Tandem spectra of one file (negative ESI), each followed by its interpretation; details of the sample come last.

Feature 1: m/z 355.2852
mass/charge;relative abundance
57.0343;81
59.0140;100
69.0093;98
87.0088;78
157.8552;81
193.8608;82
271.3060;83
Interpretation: Best ion formula, uncertain: C21H39O4-. Some main peaks are unassigned, so the spectrum may be mixed. The spectrum may be mixed. Observed at 278 s. Collision energy 30.

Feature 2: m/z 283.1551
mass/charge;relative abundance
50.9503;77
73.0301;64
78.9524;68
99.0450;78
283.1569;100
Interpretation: Best ion formula, uncertain: C15H23O5-. The spectrum may be mixed. Observed at 278 s. Collision energy 30.

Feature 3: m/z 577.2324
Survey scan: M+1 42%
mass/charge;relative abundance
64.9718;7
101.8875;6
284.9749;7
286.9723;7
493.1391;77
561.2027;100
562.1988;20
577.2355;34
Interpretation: Tentative formulas, best first: C26H43O10P2-, score 0.72. The first would be C26H44O10P2 as [M-H]-. Under C26H43O10P2-: fragment formulas: 561.2027 C25H39O10P2-, 493.1391 C20H31O10P2-, 286.9723 C6H9O9P2-. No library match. Observed at 278 s. Collision energy 30.

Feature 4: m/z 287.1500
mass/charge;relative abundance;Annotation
59.0138;100;C2H3O2-
87.0091;12;C3H3O3-
99.0453;7;C5H7O2-
185.9651;5;
203.9727;7;
227.9735;11;
Interpretation: Best ion formula, uncertain: C14H23O6-. Confidence 0.57. The spectrum may be mixed. Observed at 278 s. Collision energy 30.

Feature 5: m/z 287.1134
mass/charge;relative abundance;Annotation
59.0138;100;C2H3O2-
87.0091;10;C3H3O3-
99.0451;7;C5H7O2-
100.9956;6;
203.9744;8;
227.9735;13;
287.1153;15;C13H19O7- (precursor)
Interpretation: Best ion formula, uncertain: C13H19O7-. Confidence 0.56. The spectrum may be mixed. Observed at 279 s. Collision energy 30.

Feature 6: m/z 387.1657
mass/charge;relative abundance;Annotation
59.0139;100;C2H3O2-
86.9081;24;
87.0092;36;C3H3O3-
97.0660;26;C6H9O-
141.0173;49;
174.9009;20;
371.2075;22;
Interpretation: Best ion formula, uncertain: C18H27O9-. Confidence 0.57. The spectrum may be mixed. Observed at 279 s. Collision energy 30.

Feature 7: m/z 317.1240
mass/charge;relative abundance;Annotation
57.0345;19;C3H5O-
59.0138;100;C2H3O2-
87.0088;39;C3H3O3-
99.0453;52;C5H7O2-
113.0608;16;C6H9O2-
143.0718;15;C7H11O3-
235.9745;17;
Interpretation: Best ion formula, uncertain: C14H21O8-. Confidence 0.57. The spectrum may be mixed. Observed at 279 s. Collision energy 30.

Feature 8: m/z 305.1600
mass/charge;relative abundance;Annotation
59.0138;95;C2H3O2-
113.0607;17;C6H9O2-
141.0168;100;
167.0192;13;C4H7O7-
Interpretation: Best ion formula, uncertain: C14H25O7-. This scan alone may not settle the call. Confidence 0.81. The spectrum may be mixed. Observed at 279 s. Collision energy 30.

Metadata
Species: Caenorhabditis elegans
MS platform: Thermo Orbitrap ID-X Tribrid
Medium: NGM plates with OP50, 51 mM NaCl
Time: day 1 adult
Method: negative mode lipidomics, C18
Material: whole worms (day 1 adults)
Genotype: osm-8(dr170) mutant
This injection: sample source: C.Elegans tissue
Project: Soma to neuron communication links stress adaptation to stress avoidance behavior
